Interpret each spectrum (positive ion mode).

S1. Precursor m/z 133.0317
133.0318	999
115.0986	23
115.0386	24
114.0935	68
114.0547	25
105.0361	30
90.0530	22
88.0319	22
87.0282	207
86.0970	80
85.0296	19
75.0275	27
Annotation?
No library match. No formula scored well. Losses from the precursor: CO to 105.0361. Elutes at 0.4 min.

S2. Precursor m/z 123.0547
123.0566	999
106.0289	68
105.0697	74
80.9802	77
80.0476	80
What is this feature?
Best ion formula, uncertain: C6H7N2O+. Elutes at 0.7 min.

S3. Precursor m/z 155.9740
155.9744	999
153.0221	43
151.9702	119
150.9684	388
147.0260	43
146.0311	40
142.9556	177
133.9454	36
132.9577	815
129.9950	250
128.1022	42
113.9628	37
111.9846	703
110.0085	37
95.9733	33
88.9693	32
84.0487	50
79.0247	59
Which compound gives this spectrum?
Reads as inorganic or metal-containing ion. Confidence 0.80. Elutes at 0.7 min.

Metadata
Source: Mus musculus
Acquired on: maXis
Extract: ethanol-water (9:1)
Antibiotics: none
Material: feces
Time: 11 months
Strain: C57Bl/6
Treatment: high-fat diet
Method: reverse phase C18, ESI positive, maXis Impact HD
Genotype: wild type
Health: NASH, obesity, HCC
Project: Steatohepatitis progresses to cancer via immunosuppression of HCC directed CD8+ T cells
